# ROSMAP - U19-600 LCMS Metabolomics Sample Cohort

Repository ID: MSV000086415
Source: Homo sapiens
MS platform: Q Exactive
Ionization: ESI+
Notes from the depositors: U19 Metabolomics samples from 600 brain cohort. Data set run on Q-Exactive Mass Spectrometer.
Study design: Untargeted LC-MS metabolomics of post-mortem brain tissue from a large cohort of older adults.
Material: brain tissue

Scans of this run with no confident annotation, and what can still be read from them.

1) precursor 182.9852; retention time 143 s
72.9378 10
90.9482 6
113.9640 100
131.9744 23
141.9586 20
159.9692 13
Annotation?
Likely inorganic or metal-containing ion.

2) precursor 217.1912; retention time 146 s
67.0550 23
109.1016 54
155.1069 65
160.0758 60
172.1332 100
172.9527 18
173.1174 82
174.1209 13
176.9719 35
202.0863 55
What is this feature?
Ion formula probably C11H25N2O2+. Another ion of the same compound would help confirm this. Much of the strong signal is not assigned to this ion.

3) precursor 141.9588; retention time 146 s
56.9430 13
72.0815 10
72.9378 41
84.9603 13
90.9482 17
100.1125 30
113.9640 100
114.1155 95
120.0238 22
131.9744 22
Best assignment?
Likely inorganic or metal-containing ion.

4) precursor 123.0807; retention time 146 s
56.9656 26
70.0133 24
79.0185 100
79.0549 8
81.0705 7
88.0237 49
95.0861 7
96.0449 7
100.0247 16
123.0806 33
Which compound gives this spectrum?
Likely formula C8H10O ([M+H]+, ion C8H11O+).

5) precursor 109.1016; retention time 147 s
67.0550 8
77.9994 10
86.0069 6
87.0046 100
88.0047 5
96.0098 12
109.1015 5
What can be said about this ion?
Composition C8H13+; not identified further. This scan alone may not settle the call. Much of the strong signal is not assigned to this ion.

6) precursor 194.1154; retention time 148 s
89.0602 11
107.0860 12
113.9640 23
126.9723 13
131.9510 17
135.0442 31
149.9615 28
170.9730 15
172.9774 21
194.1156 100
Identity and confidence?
Likely inorganic or metal-containing ion. This scan alone may not settle the call.

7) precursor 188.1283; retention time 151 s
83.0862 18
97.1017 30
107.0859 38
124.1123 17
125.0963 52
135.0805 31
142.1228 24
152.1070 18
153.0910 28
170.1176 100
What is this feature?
Tentatively 9-amino-9-oxononanoic acid, NC(=O)CCCCCCCC(=O)O (C9H17NO3, [M+H]+). Likely class: Fatty Acyls.
Possible structures for C9H17NO3 [M+H]+ (probability): 9-amino-9-oxononanoic acid, NC(=O)CCCCCCCC(=O)O: 0.51; 8-amino-7-oxononanoic acid, CC(N)C(=O)CCCCCC(=O)O: 0.07; 8-amino-2-methyl-8-oxooctanoic acid, CC(CCCCCC(N)=O)C(=O)O: 0.05; none of these: 0.37
Fragment ions: 170.1176 C9H16NO2+ (loss of H2O); 153.0910 C9H13O2+ (loss of H2O + NH3); 152.1070 C9H14NO+ (loss of 2 H2O); 142.1228 C8H16NO+ (loss of CH2O2); 135.0805 C9H11O+ (loss of 2 H2O + NH3); 125.0963 C8H13O+ (loss of CH5NO2); 124.1123 C8H14N+ (loss of CH2O2 + H2O); 107.0859 C8H11+ (loss of CH7NO3); 97.1017 C7H13+ (loss of C2H5NO3); 83.0862 C6H11+

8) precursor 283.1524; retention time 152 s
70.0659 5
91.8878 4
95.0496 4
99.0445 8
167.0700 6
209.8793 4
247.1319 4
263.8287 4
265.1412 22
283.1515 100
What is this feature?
Precursor loses 2 H2O to 247.1319. Low-mass fragments fit 99.0445 C5H7O2+, 95.0496 C6H7O+.

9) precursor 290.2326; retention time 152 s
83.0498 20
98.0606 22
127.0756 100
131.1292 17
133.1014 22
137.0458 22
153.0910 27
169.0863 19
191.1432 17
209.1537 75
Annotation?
Ion formula probably C15H32NO4+.
Fragment ions: 209.1537 C13H21O2+ (loss of C2H11NO2); 191.1432 C13H19O+ (loss of C2H13NO3); 153.0910 C9H13O2+; 133.1014 C10H13+; 127.0756 C7H11O2+; 83.0498 C5H7O+

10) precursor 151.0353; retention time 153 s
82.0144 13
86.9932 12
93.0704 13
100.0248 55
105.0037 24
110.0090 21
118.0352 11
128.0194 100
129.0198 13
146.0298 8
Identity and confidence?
Probably not a sample metabolite as such: magnesium adduct ion, MgC5H7N2O2+.

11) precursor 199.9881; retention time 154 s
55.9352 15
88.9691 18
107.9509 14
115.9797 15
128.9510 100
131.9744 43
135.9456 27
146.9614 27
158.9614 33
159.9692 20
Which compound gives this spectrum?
Likely inorganic or metal-containing ion.

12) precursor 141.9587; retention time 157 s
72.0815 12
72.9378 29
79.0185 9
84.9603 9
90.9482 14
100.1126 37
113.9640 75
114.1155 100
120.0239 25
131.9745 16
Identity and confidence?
Likely inorganic or metal-containing ion.

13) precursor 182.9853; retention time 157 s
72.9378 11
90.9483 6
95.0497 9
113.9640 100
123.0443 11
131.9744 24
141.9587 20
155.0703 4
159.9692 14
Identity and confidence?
Likely inorganic or metal-containing ion.

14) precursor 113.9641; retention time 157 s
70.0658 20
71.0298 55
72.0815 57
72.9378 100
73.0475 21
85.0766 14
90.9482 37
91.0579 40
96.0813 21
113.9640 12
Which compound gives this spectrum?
Probably not a sample metabolite as such: iron adduct ion, FeC2H4NO+. This scan alone may not settle the call.

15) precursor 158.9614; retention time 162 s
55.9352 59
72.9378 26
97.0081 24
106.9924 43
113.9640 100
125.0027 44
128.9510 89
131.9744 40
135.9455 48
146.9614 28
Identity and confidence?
Likely inorganic or metal-containing ion.

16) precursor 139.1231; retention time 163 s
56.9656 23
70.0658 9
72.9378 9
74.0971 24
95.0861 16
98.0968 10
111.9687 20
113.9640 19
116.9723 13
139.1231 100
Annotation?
Ion formula probably C8H15N2+. The call may need more than this one scan.

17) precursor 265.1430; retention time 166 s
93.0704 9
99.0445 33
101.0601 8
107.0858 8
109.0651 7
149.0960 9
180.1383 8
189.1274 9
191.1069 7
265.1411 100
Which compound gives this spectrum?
Low-mass fragments fit 109.0651 C7H9O+, 107.0858 C8H11+, 101.0601 C5H9O2+, 99.0445 C5H7O2+, 93.0704 C7H9+. Candidate ion formulas, none certain: C15H21O4+ (score 0.33, explains 67%).

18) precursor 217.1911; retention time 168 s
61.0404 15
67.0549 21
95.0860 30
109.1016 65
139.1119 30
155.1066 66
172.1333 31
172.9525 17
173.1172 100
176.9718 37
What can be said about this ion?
Ion formula probably C11H25N2O2+. Another ion of the same compound would help confirm this.

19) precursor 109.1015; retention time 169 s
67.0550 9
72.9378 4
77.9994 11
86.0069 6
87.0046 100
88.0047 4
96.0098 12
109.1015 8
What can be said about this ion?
Composition C8H13+; not identified further. This scan alone may not settle the call. Much of the strong signal is not assigned to this ion.

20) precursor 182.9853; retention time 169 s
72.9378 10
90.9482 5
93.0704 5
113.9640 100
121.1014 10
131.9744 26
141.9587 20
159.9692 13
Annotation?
Likely inorganic or metal-containing ion.

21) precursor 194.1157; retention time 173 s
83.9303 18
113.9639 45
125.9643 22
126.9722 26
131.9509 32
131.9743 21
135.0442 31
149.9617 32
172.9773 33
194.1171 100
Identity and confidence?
Ion formula probably C9H17NNaO2+. Another ion of the same compound would help confirm this. Much of the strong signal is not assigned to this ion.

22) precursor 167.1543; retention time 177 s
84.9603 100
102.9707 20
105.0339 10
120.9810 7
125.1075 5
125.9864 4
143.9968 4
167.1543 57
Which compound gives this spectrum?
Ion formula probably C10H19N2+. The call may need more than this one scan. Much of the strong signal is not assigned to this ion.

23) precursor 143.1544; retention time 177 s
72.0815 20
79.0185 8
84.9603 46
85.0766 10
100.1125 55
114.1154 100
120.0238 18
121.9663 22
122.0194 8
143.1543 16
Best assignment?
Likely formula C8H18N2 ([M+H]+, ion C8H19N2+).
Fragment ions: 143.1543 C8H19N2+ (precursor); 100.1125 C6H14N+ (loss of C2H5N); 85.0766 C4H9N2+ (loss of C4H10); 72.0815 C4H10N+ (loss of C4H9N)

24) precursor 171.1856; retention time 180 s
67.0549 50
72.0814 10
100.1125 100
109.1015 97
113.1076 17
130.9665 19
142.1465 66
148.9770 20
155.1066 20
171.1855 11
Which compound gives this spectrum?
Likely formula C10H22N2 ([M+H]+, ion C10H23N2+).
Fragment ions: 171.1855 C10H23N2+ (precursor); 113.1076 C6H13N2+ (loss of C4H10); 100.1125 C6H14N+ (loss of C4H9N); 72.0814 C4H10N+ (loss of C6H13N); 67.0549 C5H7+

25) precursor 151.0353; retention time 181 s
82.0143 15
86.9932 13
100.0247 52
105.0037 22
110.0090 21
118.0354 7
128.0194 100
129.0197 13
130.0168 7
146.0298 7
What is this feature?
Probably not a sample metabolite as such: magnesium adduct ion, MgC5H7N2O2+.

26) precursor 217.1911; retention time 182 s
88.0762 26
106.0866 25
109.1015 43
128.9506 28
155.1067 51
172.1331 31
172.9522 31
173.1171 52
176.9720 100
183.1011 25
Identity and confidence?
Ion formula probably C11H25N2O2+. Another ion of the same compound would help confirm this. Much of the strong signal is not assigned to this ion.

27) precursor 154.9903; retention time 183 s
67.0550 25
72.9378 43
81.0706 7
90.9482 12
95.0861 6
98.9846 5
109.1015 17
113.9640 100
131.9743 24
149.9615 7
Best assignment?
Probably not a sample metabolite as such: iron adduct ion, FeC4H7N2O+.

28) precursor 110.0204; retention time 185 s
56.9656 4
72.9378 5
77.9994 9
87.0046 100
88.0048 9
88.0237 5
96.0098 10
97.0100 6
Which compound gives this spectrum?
Probably not a sample metabolite as such: magnesium adduct ion, MgC2H4N3O+. This scan alone may not settle the call.

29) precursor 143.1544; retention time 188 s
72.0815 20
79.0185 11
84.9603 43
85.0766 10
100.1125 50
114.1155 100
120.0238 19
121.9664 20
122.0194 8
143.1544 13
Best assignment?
Likely formula C8H18N2 ([M+H]+, ion C8H19N2+).
Fragment ions: 143.1544 C8H19N2+ (precursor); 100.1125 C6H14N+ (loss of C2H5N); 85.0766 C4H9N2+ (loss of C4H10); 72.0815 C4H10N+ (loss of C4H9N)

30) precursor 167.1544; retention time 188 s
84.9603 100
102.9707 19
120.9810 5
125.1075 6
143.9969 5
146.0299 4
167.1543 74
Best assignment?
Ion formula probably C10H19N2+. The call may need more than this one scan. Much of the strong signal is not assigned to this ion.

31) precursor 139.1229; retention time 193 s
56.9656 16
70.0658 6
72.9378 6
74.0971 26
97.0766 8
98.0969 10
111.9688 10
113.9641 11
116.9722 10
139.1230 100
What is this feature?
Ion formula probably C8H15N2+. The call may need more than this one scan.

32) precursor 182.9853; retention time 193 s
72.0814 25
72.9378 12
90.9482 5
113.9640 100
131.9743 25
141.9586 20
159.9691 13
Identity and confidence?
Likely inorganic or metal-containing ion.

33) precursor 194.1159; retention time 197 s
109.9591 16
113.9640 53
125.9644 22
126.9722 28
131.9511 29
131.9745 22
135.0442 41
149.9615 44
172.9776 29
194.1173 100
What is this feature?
Likely inorganic or metal-containing ion. This scan alone may not settle the call.

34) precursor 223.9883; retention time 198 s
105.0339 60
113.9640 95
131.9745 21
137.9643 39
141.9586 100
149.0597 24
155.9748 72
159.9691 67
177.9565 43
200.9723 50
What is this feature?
Likely inorganic or metal-containing ion.
